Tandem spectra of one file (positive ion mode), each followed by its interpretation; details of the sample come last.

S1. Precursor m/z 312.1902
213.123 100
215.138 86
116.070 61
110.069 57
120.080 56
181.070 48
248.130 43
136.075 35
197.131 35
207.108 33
Best ion formula, uncertain: C15H26N3O4+. This scan alone may not settle the call. tR 0.8 min.

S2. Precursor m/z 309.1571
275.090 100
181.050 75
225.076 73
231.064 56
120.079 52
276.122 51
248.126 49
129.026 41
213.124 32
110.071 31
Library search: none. No confident formula. Low-mass fragments fit 120.079 C8H10N+. Possible markers: 120.079 (phenylalanine immonium). tR 0.9 min.

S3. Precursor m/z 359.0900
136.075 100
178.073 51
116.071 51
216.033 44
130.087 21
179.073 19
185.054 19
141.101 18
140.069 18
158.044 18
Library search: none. No confident formula. Low-mass fragments fit 116.071 C5H10NO2+. tR 1.0 min.

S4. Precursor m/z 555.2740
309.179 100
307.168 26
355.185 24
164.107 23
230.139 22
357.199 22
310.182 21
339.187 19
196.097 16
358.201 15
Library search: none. No confident formula. Low-mass fragments fit 164.107 C10H14NO+. tR 1.0 min.

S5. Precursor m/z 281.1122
120.081 100 C8H10N+
175.085 54 C10H11N2O+
103.052 26
130.064 22
167.055 22
166.085 22 C9H12NO2+
182.058 21 C12H8NO+ loss of CH9NO4
172.075 20 C11H10NO+
200.070 20 C12H10NO2+ loss of CH7NO3
149.022 14 C8H5O3+
Tentatively Asp-Phe, NC(CC(=O)O)C(=O)NC(Cc1ccccc1)C(=O)O or a related isomer (C13H16N2O5, [M+H]+). Likely class: Carboxylic acids and derivatives. tR 1.0 min.
Candidates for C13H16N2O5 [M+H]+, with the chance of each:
  Asp-Phe, NC(CC(=O)O)C(=O)NC(Cc1ccccc1)C(=O)O, p=56%
  H-phe-asp-oh, NC(Cc1ccccc1)C(=O)NC(CC(=O)O)C(=O)O, p=14%
  none of these, p=30%

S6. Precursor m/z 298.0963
136.062 100 C5H6N5+
167.089 15
121.085 13 C5H13O3+
120.079 10
110.070 10 C5H8N3+
229.153 10
187.090 9 C8H15N2OS+
164.094 9
66.052 8
267.106 7
Ion C11H16N5O3S+, likely [M+H]+ of C11H15N5O3S; structure open. This scan alone may not settle the call. tR 1.2 min.

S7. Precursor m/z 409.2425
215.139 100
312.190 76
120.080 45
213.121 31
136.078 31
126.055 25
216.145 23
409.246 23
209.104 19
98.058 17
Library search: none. No confident formula. Low-mass fragments fit 126.055 C6H8NO2+, 120.080 C8H10N+. Possible markers: 120.080 (phenylalanine immonium). tR 1.3 min.

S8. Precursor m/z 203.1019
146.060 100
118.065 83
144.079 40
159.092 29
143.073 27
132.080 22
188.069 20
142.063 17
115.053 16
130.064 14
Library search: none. No confident formula. tR 1.3 min.

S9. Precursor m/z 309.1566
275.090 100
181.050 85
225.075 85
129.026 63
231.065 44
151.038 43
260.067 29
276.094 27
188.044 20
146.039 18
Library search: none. No confident formula. tR 1.4 min.

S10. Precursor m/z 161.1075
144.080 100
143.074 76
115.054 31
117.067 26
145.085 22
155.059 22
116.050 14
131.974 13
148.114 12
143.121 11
Best ion formula, uncertain: C10H13N2+. This scan alone may not settle the call. tR 1.5 min.

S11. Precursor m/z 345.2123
141.102 100 C7H13N2O+
155.117 60 C8H15N2O+
200.139 45 C9H18N3O2+
183.109 31 C4H15N4O4+
138.090 31 C8H12NO+
169.097 28 C8H13N2O2+
127.085 27 C6H11N2O+
120.082 27
129.102 26 C6H13N2O+
116.071 26 C5H10NO2+
Ion C15H29N4O5+, likely [M+H]+ of C15H28N4O5; structure open. This scan alone may not settle the call. tR 2.1 min.

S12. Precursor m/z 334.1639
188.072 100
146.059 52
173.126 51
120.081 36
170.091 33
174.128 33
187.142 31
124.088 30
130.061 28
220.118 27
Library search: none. No confident formula. Low-mass fragments fit 120.081 C8H10N+. Possible markers: 120.081 (phenylalanine immonium). tR 2.3 min.

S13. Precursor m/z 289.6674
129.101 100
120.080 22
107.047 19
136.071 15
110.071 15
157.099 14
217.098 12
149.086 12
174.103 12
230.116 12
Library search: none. No confident formula. tR 2.5 min.

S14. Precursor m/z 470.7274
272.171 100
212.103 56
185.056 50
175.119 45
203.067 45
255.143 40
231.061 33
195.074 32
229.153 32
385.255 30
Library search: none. No confident formula. tR 2.6 min.

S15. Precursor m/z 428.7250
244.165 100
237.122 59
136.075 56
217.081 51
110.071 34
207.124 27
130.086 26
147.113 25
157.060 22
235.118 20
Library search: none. No confident formula. tR 2.6 min.

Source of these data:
Organisms in the study include: Homo sapiens, Rattus norvegicus
Acquired on: maXis
Preparation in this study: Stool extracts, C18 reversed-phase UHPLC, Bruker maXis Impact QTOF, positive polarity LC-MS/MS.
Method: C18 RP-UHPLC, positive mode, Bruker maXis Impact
Material: stool
Study: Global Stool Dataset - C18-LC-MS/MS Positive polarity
